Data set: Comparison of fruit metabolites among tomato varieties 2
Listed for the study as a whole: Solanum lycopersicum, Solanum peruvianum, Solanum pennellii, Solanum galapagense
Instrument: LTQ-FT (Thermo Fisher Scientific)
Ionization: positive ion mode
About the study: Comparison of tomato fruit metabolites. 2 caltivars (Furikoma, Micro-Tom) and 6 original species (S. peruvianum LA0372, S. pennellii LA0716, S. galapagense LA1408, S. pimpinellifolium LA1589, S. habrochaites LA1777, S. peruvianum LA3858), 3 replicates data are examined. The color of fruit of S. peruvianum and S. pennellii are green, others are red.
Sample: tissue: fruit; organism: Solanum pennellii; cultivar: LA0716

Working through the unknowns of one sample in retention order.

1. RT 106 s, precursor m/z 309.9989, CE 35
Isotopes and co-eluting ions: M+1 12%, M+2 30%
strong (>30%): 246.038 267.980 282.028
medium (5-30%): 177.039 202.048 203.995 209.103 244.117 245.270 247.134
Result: Likely inorganic or metal-containing ion. This scan alone may not settle the call. Estimated probability 0.78.

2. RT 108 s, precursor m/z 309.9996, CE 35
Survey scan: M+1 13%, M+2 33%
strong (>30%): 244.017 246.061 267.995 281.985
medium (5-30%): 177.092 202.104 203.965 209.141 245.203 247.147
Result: Likely inorganic or metal-containing ion. This scan alone may not settle the call. Estimated probability 0.78.

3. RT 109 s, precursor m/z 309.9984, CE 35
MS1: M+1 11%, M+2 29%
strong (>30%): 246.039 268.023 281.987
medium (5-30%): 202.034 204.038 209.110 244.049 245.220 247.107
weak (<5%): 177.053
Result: Likely inorganic or metal-containing ion. This scan alone may not settle the call. Estimated probability 0.78.

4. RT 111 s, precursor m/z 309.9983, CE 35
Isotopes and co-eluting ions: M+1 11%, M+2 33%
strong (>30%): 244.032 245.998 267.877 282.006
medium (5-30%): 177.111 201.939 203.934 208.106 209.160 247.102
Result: Likely inorganic or metal-containing ion. This scan alone may not settle the call. Estimated probability 0.78.

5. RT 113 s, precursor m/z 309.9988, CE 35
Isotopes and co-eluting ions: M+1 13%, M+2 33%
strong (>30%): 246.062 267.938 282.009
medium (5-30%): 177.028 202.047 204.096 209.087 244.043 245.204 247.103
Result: Likely inorganic or metal-containing ion. This scan alone may not settle the call. Estimated probability 0.78.

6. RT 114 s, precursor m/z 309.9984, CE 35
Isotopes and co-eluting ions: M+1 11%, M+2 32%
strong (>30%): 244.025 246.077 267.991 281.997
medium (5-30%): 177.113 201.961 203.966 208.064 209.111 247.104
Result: Likely inorganic or metal-containing ion. This scan alone may not settle the call. Estimated probability 0.78.

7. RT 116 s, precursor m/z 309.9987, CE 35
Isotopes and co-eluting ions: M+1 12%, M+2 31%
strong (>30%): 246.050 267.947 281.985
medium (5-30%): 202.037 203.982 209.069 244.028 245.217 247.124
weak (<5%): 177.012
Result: Likely inorganic or metal-containing ion. This scan alone may not settle the call. Estimated probability 0.78.

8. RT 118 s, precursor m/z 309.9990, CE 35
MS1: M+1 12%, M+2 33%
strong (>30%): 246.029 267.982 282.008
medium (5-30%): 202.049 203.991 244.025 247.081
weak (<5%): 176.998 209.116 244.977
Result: Likely inorganic or metal-containing ion. This scan alone may not settle the call. Estimated probability 0.78.

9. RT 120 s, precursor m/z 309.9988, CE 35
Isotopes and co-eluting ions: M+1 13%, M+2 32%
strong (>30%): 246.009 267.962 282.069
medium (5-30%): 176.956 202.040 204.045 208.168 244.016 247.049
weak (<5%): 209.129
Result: Likely inorganic or metal-containing ion. This scan alone may not settle the call. Estimated probability 0.78.

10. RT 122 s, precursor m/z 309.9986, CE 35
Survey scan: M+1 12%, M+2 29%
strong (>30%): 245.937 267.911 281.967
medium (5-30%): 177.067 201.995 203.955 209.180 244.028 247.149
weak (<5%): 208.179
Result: Likely inorganic or metal-containing ion. This scan alone may not settle the call. Estimated probability 0.78.

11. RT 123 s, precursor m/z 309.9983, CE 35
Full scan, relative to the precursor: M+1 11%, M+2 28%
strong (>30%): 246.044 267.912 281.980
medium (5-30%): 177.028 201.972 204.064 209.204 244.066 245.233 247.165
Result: Likely inorganic or metal-containing ion. Estimated probability 0.80.

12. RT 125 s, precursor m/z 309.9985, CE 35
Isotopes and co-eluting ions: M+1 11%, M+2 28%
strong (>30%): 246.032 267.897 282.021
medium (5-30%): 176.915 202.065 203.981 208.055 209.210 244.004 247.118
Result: Likely inorganic or metal-containing ion. This scan alone may not settle the call. Estimated probability 0.78.

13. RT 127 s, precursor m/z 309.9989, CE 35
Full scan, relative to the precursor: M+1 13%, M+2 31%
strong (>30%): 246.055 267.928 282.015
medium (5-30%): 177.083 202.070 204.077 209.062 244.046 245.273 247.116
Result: Likely inorganic or metal-containing ion. This scan alone may not settle the call. Estimated probability 0.78.

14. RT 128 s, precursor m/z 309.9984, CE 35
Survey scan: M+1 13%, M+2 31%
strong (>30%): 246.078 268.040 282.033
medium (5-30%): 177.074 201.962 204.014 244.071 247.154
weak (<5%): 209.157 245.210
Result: Likely inorganic or metal-containing ion. This scan alone may not settle the call. Estimated probability 0.78.

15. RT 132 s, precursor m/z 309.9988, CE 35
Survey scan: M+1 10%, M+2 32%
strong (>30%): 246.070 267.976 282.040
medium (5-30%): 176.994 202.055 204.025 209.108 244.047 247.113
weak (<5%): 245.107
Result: Likely inorganic or metal-containing ion. This scan alone may not settle the call. Estimated probability 0.78.
